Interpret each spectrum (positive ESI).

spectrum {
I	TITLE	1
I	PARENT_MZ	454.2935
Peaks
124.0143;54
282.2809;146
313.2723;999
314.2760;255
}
Ion formula C21H45NO7P+; adduct and structure open. Elutes at 419 s.

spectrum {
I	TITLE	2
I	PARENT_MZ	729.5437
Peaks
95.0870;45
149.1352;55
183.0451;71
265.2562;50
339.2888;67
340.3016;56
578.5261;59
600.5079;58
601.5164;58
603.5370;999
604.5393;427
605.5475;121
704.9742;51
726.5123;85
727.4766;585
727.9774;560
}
[M+H]+ of C41H77O8P; a weak lead is CCCCCC=CCC=CCCCCCCCC(=O)OC(COC(=O)CCCCCCCCCCCCCCCCC)COP(=O)(O)OCC or something close to it. Elutes at 605 s.
Possible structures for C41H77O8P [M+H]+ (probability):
  CCCCCC=CCC=CCCCCCCCC(=O)OC(COC(=O)CCCCCCCCCCCCCCCCC)COP(=O)(O)OCC 0.59
  not listed 0.41
Peak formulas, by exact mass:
  603.5370 C39H71O4+
  183.0451 C12H7O2+
  95.0870 C7H11+

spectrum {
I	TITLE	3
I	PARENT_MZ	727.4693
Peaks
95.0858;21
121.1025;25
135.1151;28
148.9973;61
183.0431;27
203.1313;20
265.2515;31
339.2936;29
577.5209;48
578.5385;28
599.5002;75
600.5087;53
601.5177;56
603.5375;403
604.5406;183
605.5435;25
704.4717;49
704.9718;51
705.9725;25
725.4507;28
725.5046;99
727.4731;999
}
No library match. No formula scored well. Small ions: 121.1025 C9H13+, 95.0858 C7H11+. Elutes at 609 s.

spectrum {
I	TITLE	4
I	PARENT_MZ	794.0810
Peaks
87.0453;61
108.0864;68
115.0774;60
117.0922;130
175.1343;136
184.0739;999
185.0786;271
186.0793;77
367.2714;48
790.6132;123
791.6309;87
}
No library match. No formula scored well. Small ions: 117.0922 C6H13O2+, 87.0453 C4H7O2+. Elutes at 622 s.

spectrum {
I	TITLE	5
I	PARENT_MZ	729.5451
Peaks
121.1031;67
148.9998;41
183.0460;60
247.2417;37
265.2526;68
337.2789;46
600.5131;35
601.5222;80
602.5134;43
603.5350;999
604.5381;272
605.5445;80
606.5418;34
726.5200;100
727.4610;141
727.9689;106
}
[M+H]+ of C41H77O8P; a weak lead is CCCCCCCCC=CCCCCCCCC(=O)OCC(COP(=O)(O)OCC)OC(=O)CCCCCCCC=CCCCCCCCC or something close to it. Elutes at 638 s.
Possible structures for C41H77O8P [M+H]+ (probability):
  CCCCCCCCC=CCCCCCCCC(=O)OCC(COP(=O)(O)OCC)OC(=O)CCCCCCCC=CCCCCCCCC 0.53
  CCCCCCCCC=CCCCCCCCC(=O)OCC(COP(=O)(OC)OC)OC(=O)CCCCCCCC=CCCCCCCCC 0.07
  CCCCCCCC=CCCCCCCCC(=O)OCC(COP(=O)(O)OCC)OC(=O)CCCCCCCC=CCCCCCCCCC 0.05
  not listed 0.35
Peak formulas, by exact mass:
  603.5350 C39H71O4+
  601.5222 C39H69O4+
  265.2526 C18H33O+
  183.0460 C12H7O2+
  148.9998 C4H6O4P+

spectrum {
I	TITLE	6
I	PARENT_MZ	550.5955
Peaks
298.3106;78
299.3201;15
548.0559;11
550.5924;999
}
Ion formula probably C37H76NO+. Elutes at 653 s.
Possible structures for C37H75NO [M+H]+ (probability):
  N-octadecylnonadecanamide, CCCCCCCCCCCCCCCCCCNC(=O)CCCCCCCCCCCCCCCCCC 0.37
  N-methyl-N-octadecyloctadecanamide, CCCCCCCCCCCCCCCCCCN(C)C(=O)CCCCCCCCCCCCCCCCC 0.05
  not listed 0.58
Peak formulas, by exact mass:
  550.5924 C37H76NO+ precursor
  298.3106 C19H40NO+

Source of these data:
Source given for the study: food metagenome
Instrument: maXis
Sample: material: bulgur wheat
Study: GFOP - subsets - Qemistree
